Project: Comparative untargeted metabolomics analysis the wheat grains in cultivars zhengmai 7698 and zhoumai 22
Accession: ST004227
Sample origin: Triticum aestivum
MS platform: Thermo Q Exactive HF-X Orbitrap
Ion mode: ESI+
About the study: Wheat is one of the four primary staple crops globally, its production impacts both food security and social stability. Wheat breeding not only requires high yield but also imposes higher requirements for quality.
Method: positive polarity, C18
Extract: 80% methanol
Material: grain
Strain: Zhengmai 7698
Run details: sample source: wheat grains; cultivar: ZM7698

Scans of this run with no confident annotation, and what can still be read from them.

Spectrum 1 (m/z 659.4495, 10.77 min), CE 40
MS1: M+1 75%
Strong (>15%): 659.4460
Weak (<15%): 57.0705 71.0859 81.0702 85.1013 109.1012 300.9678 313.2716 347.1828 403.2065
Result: Fragments with one fitting formula: 109.1012 C8H13+, 85.1013 C6H13+, 81.0702 C6H9+, 71.0859 C5H11+, 57.0705 C4H9+.

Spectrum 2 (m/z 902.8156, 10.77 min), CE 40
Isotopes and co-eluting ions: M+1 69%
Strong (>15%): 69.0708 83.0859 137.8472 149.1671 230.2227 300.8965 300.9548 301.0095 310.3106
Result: Ion formula C57H108NO6+; adduct and structure open.

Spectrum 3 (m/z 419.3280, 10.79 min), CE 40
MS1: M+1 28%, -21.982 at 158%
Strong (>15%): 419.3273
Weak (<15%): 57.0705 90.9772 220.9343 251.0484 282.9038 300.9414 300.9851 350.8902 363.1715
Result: Fragments with one fitting formula: 57.0705 C4H9+.

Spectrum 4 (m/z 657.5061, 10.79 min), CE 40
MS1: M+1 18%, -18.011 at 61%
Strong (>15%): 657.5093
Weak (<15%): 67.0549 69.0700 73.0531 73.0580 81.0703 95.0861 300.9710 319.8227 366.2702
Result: Ion formula C39H70NaO6+; adduct and structure open. A better scan would help confirm this.

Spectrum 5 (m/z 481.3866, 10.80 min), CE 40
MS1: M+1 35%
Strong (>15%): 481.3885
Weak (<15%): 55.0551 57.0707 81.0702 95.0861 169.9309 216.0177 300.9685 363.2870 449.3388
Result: Fragments with one fitting formula: 95.0861 C7H11+, 81.0702 C6H9+, 57.0707 C4H9+, 55.0551 C4H7+.

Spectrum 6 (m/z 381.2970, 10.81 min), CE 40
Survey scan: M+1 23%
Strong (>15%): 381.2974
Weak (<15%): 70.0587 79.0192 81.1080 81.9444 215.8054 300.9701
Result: Ion formula C21H42NaO4+; adduct and structure open. This ion alone may not settle the call.

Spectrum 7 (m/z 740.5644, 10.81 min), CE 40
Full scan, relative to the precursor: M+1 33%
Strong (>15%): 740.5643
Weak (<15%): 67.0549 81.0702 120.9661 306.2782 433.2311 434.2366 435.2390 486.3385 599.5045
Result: Fragments with one fitting formula: 81.0702 C6H9+, 67.0549 C5H7+.

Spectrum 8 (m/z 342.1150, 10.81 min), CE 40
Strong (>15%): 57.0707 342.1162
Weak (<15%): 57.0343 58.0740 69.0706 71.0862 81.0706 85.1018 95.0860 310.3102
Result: Fragments with one fitting formula: 95.0860 C7H11+, 85.1018 C6H13+, 81.0706 C6H9+, 71.0862 C5H11+, 69.0706 C5H9+, 57.0707 C4H9+, 57.0343 C3H5O+. Candidate ion formulas, none certain: C19H20NO3S+ 0.33. The spectrum may be mixed.

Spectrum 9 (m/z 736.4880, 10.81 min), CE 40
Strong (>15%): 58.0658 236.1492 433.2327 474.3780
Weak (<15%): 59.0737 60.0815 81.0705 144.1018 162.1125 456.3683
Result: Best ion formula, uncertain: C39H72NNaO8P+. (p = 0.59) The spectrum may be mixed.
Peaks: 58.0658 C3H8N+ | 60.0815 C3H10N+ | 81.0705 C6H9+ | 144.1018 C7H14NO2+ | 162.1125 C7H16NO3+ | 236.1492 C10H22NO5+ | 433.2327 C19H39NaO7P+

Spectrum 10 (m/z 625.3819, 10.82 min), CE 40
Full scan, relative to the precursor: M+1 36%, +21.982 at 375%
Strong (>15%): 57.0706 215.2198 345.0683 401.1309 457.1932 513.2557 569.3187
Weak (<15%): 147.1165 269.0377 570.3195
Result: Fragments with one fitting formula: 147.1165 C11H15+, 57.0706 C4H9+.

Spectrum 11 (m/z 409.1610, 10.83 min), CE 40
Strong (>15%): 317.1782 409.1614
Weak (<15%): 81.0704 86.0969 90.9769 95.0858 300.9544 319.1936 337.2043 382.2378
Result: Fragments with one fitting formula: 95.0858 C7H11+, 86.0969 C5H12N+, 81.0704 C6H9+. Often a marker: 86.0969 (leucine or isoleucine immonium); isomers are possible. The spectrum may be mixed.

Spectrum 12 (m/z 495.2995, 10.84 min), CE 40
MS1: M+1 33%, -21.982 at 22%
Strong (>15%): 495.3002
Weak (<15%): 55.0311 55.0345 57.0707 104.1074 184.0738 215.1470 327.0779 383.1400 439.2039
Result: Ion formula C29H45NaO3P+; adduct and structure open. This ion alone may not settle the call.

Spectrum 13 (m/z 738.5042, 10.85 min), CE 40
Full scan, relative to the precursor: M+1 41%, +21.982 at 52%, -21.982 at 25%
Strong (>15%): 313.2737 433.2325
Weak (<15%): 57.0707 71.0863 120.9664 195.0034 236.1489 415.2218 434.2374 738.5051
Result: Likely LNAPE 16:0/N-18:2, CCCCCC=CCC=CCCCCCCCC(=O)NCCOP(=O)(O)OCC(O)COC(=O)CCCCCCCCCCCCCCC or a close isomer (C39H74NO8P, [M+Na]+). Likely class: Glycerophospholipids. (p = 0.76).
Ranked candidates for C39H74NO8P [M+Na]+: 76% LNAPE 16:0/N-18:2, CCCCCC=CCC=CCCCCCCCC(=O)NCCOP(=O)(O)OCC(O)COC(=O)CCCCCCCCCCCCCCC | 24% none of these
Peaks: 57.0707 C4H9+ | 71.0863 C5H11+ | 195.0034 C3H9NaO6P+ | 236.1489 C10H22NO5+ | 313.2737 C19H37O3+ | 415.2218 C19H37NaO6P+ | 433.2325 C19H39NaO7P+ | 738.5051 C39H74NNaO8P+ precursor

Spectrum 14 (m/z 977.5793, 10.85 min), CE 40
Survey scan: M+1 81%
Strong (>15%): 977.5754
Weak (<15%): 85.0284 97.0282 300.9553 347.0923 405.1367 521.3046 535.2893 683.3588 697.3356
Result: Fragments with one fitting formula: 85.0284 C4H5O2+.

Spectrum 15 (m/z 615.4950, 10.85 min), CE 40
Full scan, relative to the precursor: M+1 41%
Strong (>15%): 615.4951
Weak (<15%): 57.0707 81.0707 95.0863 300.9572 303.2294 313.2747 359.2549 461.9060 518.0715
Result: Best ion formula, uncertain: C37H68NaO5+. A better scan would help confirm this. (p = 0.72).
Peaks: 57.0707 C4H9+ | 81.0707 C6H9+ | 95.0863 C7H11+ | 303.2294 C18H32NaO2+ | 313.2747 C19H37O3+ | 615.4951 C37H68NaO5+ precursor

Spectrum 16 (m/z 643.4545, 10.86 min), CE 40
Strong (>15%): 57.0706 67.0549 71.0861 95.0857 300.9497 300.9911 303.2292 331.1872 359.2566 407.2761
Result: Best ion formula, uncertain: C37H64NaO7+. This ion alone may not settle the call. (p = 0.82) The spectrum may be mixed.
Peaks: 57.0706 C4H9+ | 67.0549 C5H7+ | 71.0861 C5H11+ | 95.0857 C7H11+ | 303.2292 C18H32NaO2+ | 359.2566 C21H36NaO3+ | 407.2761 C22H40NaO5+

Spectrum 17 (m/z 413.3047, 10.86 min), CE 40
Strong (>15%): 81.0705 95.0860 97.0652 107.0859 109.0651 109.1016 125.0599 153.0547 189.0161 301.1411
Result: C27H41O3+; most likely C27H40O3 as [M+H]+. No structure assigned. (p = 0.75) The spectrum may be mixed.
Ranked candidates for C27H40O3 [M+H]+: 8% Testosterone cypionate, CC12CCC(=O)C=C1CCC1C2CCC2(C)C(OC(=O)CCC3CCCC3)CCC12 | 4% CC(=CCCC(C)C1CCC2C3CCC4=CC(=O)CCC4(C)C3CCC12C)C(=O)O | 88% none of these
Peaks: 81.0705 C6H9+ | 95.0860 C7H11+ | 97.0652 C6H9O+ | 107.0859 C8H11+ | 109.0651 C7H9O+ | 109.1016 C8H13+ | 125.0599 C7H9O2+ | 153.0547 C8H9O3+

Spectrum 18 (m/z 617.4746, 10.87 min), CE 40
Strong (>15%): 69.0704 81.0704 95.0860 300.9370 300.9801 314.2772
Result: Fragments with one fitting formula: 95.0860 C7H11+, 81.0704 C6H9+, 69.0704 C5H9+. The spectrum may be mixed.

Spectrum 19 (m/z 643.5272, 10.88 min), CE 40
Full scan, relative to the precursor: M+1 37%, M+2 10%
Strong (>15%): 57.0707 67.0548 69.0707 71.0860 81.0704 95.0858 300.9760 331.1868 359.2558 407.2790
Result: Ion formula C39H72NaO5+; adduct and structure open. Likely class: Glycerolipids. A better scan would help confirm this. (p = 0.96).
Peaks: 57.0707 C4H9+ | 67.0548 C5H7+ | 69.0707 C5H9+ | 71.0860 C5H11+ | 81.0704 C6H9+ | 95.0858 C7H11+ | 359.2558 C21H36NaO3+

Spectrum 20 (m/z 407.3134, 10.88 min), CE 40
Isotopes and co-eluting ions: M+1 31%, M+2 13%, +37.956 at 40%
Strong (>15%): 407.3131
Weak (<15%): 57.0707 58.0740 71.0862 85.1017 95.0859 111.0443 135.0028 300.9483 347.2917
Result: Fragments with one fitting formula: 111.0443 C6H7O2+, 95.0859 C7H11+, 85.1017 C6H13+, 71.0862 C5H11+, 57.0707 C4H9+.

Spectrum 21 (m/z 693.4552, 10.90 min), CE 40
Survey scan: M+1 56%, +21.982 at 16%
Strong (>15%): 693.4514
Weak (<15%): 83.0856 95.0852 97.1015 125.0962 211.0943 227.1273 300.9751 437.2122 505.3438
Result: Fragments with one fitting formula: 97.1015 C7H13+, 95.0852 C7H11+, 83.0856 C6H11+.

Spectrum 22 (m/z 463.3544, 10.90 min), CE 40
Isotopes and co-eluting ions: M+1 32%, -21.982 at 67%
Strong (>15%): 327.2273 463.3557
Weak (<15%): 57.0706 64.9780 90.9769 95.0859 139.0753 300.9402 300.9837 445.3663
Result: Ion formula C30H48NaO2+; adduct and structure open. This ion alone may not settle the call.

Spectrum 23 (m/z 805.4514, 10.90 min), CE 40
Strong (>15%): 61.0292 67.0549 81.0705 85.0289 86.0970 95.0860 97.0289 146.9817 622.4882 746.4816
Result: Fragments with one fitting formula: 97.0289 C5H5O2+, 95.0860 C7H11+, 86.0970 C5H12N+, 85.0289 C4H5O2+, 81.0705 C6H9+, 67.0549 C5H7+, 61.0292 C2H5O2+. Often a marker: 86.0970 (leucine or isoleucine immonium); isomers are possible. The spectrum may be mixed.

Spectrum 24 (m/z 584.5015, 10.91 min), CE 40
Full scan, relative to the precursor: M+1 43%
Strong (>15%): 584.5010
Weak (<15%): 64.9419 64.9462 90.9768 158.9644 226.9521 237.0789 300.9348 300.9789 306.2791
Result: Reads as inorganic or metal-containing ion. (p = 0.65)

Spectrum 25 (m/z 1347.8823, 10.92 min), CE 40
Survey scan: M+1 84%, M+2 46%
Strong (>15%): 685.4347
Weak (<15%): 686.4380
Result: Ion formula C84H126NaO8P2+; adduct and structure open. This ion alone may not settle the call. Some main peaks are unassigned, so the spectrum may be mixed.

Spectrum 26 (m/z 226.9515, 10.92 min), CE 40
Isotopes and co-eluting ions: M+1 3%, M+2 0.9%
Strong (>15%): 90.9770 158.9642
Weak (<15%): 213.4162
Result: Probably not a sample metabolite as such: salt cluster ion, C3HO4F3Na3+. (p = 0.97)

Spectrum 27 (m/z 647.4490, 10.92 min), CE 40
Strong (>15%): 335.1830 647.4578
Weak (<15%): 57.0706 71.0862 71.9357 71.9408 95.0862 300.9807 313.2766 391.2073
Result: Fragments with one fitting formula: 95.0862 C7H11+, 71.0862 C5H11+, 57.0706 C4H9+. The spectrum may be mixed.

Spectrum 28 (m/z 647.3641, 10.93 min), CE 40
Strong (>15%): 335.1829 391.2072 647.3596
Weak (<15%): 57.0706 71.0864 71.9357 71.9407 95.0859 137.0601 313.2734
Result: Fragments with one fitting formula: 95.0859 C7H11+, 71.0864 C5H11+, 57.0706 C4H9+. The spectrum may be mixed.

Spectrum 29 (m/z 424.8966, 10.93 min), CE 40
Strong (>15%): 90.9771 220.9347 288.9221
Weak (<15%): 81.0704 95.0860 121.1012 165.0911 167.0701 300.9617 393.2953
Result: Fragments with one fitting formula: 95.0860 C7H11+, 81.0704 C6H9+. The spectrum may be mixed.

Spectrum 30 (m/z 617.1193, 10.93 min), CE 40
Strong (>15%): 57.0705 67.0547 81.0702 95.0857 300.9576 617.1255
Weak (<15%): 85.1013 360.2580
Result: Fragments with one fitting formula: 95.0857 C7H11+, 85.1013 C6H13+, 81.0702 C6H9+, 67.0547 C5H7+, 57.0705 C4H9+. The spectrum may be mixed.
